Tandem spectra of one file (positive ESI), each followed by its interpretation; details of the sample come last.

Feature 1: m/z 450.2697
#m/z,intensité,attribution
107.086,8,C8H11+
123.077,6,
171.101,11,C9H15O3+
189.112,6,C9H17O4+
205.047,5,C11H9O4+
227.061,7,
227.127,55,C12H19O4+
228.129,11,
245.136,100,C12H21O5+
246.140,17,
263.151,8,
397.219,24,C21H33O7+ loss of 2 H2O + NH3
398.232,5,C17H36NO9+ loss of C4H4
415.230,63,C21H35O8+ loss of H2O + NH3
416.234,14,
Interpretation: Tentative composition C21H40NO9+. Eluted at 4.2 min.

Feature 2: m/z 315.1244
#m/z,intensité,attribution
105.033,25,C7H5O+
121.063,5,C8H9O+
141.090,5,C8H13O2+
149.058,100,C9H9O2+
177.092,19,
178.090,9,
179.125,6,
203.124,6,
210.154,5,
231.094,5,
249.173,5,
277.176,7,
279.137,5,
283.164,9,
291.030,5,
295.230,6,
313.166,8,
313.233,5,
Interpretation: [M+H]+ of C18H18O5; best candidate, uncertain: Diethylene glycol dibenzoate, O=C(OCCOCCOC(=O)c1ccccc1)c1ccccc1. (p = 0.52). Eluted at 4.3 min.
Possible structures for C18H18O5 [M+H]+ (probability): Diethylene glycol dibenzoate, O=C(OCCOCCOC(=O)c1ccccc1)c1ccccc1 52%; not listed 48%

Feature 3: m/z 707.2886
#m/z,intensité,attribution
115.056,7,
129.068,7,
135.080,7,C9H11O+
145.016,7,
192.105,7,
207.112,7,
227.059,12,
265.147,7,
337.118,7,
365.135,100,
366.135,20,
391.219,7,C24H32NaO3+
471.189,16,
473.187,8,C27H30NaO6+
504.303,7,
529.171,7,
547.786,7,
705.335,10,
Interpretation: Tentative composition C40H44NaO10+. This ion alone may not settle the call. (p = 0.57). Eluted at 4.3 min.

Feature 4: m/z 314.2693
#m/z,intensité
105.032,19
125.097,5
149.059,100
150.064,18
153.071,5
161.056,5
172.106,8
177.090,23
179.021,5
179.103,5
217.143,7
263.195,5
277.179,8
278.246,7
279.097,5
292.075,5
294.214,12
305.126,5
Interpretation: Tentative composition C18H36NO3+. Eluted at 4.4 min.

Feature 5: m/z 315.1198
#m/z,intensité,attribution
95.046,4,
105.033,20,C7H5O+ benzoyl
106.034,5,
107.085,6,C8H11+
149.058,100,C9H9O2+ (*CCOC(=O)c1ccccc1)
150.059,8,
150.099,4,
171.062,5,
171.106,4,
177.090,30,C11H13O2+
189.114,6,
191.142,5,
257.103,5,
263.079,5,
295.199,5,
299.155,8,
305.036,5,
313.160,11,
Interpretation: [M+H]+ of C18H18O5, probably Diethylene glycol dibenzoate, O=C(OCCOCCOC(=O)c1ccccc1)c1ccccc1. (p = 0.83). Eluted at 4.3 min.
Possible structures for C18H18O5 [M+H]+ (probability): Diethylene glycol dibenzoate, O=C(OCCOCCOC(=O)c1ccccc1)c1ccccc1 83%; not listed 17%

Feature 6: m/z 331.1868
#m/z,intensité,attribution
91.051,8,
98.072,8,
105.033,45,C7H5O+
122.054,7,
144.045,8,
149.058,100,
150.061,7,
175.024,7,
187.052,7,
195.099,12,
231.054,8,
239.093,7,
255.133,8,C15H20NaO2+ loss of C3H8O2
261.109,7,C13H18NaO4+ loss of C5H10
273.116,8,
277.221,7,
315.127,8,
331.185,11,precursor
Interpretation: Tentative composition C18H28NaO4+. This scan alone may not settle the call. (p = 0.87). Eluted at 4.3 min.

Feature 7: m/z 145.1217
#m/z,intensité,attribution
96.961,4,
97.064,4,C6H9O+ loss of C2H8O
99.073,4,
103.074,11,C5H11O2+ loss of C3H6
104.081,5,
109.101,14,C8H13+ loss of 2 H2O
110.011,4,
110.103,7,
110.874,4,
115.076,9,C6H11O2+ loss of C2H6
117.089,23,C6H13O2+ loss of C2H4
121.964,4,
122.016,5,
123.095,4,
127.109,13,C8H15O+ loss of H2O
128.110,4,
143.071,4,
145.121,100,precursor
Interpretation: C8H17O2+; most likely C8H16O2 as [M+H]+. No structure assigned. (p = 0.76). Eluted at 4.3 min.
Possible structures for C8H16O2 [M+H]+ (probability): ethyl hexanoate, CCCCCC(=O)OCC 21%; Manzanate, CCCC(C)C(=O)OCC 6%; 3-pentyldioxolane, CCCCCC1CCOO1 6%; not listed 67%

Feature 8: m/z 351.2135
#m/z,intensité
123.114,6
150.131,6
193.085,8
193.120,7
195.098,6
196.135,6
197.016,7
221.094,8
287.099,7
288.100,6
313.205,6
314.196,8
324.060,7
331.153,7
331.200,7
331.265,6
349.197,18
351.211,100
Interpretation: Tentative composition C18H32NaO5+. This ion alone may not settle the call. Eluted at 4.4 min.

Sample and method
Sample origin: Homo sapiens
Mass spectrometer: maXis
Study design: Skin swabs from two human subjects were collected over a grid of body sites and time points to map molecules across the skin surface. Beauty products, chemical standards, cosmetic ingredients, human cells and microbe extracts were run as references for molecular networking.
This injection: material: skin swab
Study: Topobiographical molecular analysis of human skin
